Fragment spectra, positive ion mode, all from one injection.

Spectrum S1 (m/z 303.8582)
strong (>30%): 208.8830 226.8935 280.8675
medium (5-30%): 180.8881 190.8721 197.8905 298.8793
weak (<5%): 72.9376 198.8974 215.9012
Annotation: Likely inorganic or metal-containing ion. (p = 0.80). Elutes at 533 s.

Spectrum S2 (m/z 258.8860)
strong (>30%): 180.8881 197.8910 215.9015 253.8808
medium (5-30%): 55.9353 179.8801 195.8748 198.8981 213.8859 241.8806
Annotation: Likely inorganic or metal-containing ion. (p = 0.80). Elutes at 527 s.

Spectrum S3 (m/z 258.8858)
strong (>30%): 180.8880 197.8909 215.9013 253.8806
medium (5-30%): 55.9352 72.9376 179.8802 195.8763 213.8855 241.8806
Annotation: Likely inorganic or metal-containing ion. (p = 0.80). Elutes at 522 s.

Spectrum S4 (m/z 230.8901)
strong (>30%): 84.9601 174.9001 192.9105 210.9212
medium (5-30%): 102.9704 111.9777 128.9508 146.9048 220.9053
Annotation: Likely inorganic or metal-containing ion. (p = 0.80). Elutes at 528 s.

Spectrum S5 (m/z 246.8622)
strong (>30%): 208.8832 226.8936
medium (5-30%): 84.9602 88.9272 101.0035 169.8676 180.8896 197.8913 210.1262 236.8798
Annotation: Likely inorganic or metal-containing ion. (p = 0.80). Elutes at 527 s.

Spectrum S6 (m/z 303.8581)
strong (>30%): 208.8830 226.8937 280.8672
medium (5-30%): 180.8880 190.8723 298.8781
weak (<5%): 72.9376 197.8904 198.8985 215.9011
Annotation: Likely inorganic or metal-containing ion. (p = 0.80). Elutes at 538 s.

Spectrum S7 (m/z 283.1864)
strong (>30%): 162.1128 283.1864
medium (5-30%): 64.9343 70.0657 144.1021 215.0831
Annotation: [M+H]+ of C11H26N2O6, probably Bis-tris propane, OCC(CO)(CO)NCCCNC(CO)(CO)CO. Likely class: Organonitrogen compounds. (p = 0.73). Elutes at 537 s.
Structure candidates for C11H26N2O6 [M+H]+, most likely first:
  Bis-tris propane, OCC(CO)(CO)NCCCNC(CO)(CO)CO: 0.73
  other: 0.27

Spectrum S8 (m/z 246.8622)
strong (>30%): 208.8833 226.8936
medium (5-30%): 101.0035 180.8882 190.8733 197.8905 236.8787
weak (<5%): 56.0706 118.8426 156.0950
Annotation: Likely inorganic or metal-containing ion. (p = 0.80). Elutes at 522 s.

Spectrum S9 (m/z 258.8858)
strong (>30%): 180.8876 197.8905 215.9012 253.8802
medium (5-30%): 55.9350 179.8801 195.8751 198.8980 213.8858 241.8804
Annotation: Likely inorganic or metal-containing ion. (p = 0.80). Elutes at 524 s.

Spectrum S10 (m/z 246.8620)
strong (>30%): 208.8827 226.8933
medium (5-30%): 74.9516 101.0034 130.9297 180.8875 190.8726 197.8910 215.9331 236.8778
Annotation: Likely inorganic or metal-containing ion. (p = 0.80). Elutes at 525 s.

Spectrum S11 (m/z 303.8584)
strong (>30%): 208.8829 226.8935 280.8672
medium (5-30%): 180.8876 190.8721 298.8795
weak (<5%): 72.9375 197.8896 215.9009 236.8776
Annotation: Likely inorganic or metal-containing ion. (p = 0.80). Elutes at 536 s.

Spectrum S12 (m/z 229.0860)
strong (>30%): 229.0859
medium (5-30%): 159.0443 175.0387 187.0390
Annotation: Composition C14H13O3+; not identified further. Likely class: Coumarins and derivatives. (p = 1.00). Elutes at 540 s.
Structure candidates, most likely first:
  CC1(C)Oc2ccc3ccc(=O)oc3c2CC1O as [M+H-H2O]+: 0.30
  angenomalin, C=C(C)C1Cc2c(ccc3ccc(=O)oc23)O1 as [M+H]+: 0.04
  Aegelinol, CC1(C)Oc2cc3oc(=O)ccc3cc2CC1O as [M+H-H2O]+: 0.04
  other: 0.62

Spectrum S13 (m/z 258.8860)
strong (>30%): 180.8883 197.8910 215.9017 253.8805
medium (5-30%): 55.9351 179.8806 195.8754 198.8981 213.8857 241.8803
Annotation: Likely inorganic or metal-containing ion. (p = 0.80). Elutes at 530 s.

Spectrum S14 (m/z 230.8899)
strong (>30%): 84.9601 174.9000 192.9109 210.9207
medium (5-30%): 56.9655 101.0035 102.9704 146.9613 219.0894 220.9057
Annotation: Likely inorganic or metal-containing ion. (p = 0.80). Elutes at 523 s.

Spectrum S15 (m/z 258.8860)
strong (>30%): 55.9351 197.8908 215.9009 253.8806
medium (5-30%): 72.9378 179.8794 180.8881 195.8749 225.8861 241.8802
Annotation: Likely inorganic or metal-containing ion. (p = 0.80). Elutes at 535 s.

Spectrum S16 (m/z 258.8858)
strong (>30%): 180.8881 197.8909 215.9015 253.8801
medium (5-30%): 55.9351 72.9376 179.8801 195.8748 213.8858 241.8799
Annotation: Likely inorganic or metal-containing ion. (p = 0.80). Elutes at 533 s.

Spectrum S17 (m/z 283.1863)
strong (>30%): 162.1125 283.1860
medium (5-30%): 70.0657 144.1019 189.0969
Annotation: [M+H]+ of C11H26N2O6, probably Bis-tris propane, OCC(CO)(CO)NCCCNC(CO)(CO)CO. Likely class: Organonitrogen compounds. (p = 0.73). Elutes at 540 s.
Structure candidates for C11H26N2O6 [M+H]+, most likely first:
  Bis-tris propane, OCC(CO)(CO)NCCCNC(CO)(CO)CO: 0.73
  other: 0.27

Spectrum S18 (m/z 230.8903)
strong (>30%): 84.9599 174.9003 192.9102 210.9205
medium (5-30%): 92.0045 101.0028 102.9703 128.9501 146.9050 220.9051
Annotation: Likely inorganic or metal-containing ion. (p = 0.80). Elutes at 526 s.

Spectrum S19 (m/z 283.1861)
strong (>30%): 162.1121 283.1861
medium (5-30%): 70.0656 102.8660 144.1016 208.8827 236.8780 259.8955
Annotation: [M+H]+ of C11H26N2O6, probably Bis-tris propane, OCC(CO)(CO)NCCCNC(CO)(CO)CO. (p = 0.70). Elutes at 525 s.
Structure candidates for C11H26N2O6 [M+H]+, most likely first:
  Bis-tris propane, OCC(CO)(CO)NCCCNC(CO)(CO)CO: 0.70
  other: 0.30

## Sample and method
Acquired on: LTQ Orbitrap
Preparation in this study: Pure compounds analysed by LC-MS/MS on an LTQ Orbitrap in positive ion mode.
Material: pure plant-isolated natural compound
Method: LTQ Orbitrap, positive mode
Run type: standard
Dataset: MSMS-Chooser-[PF078-Stds-01]
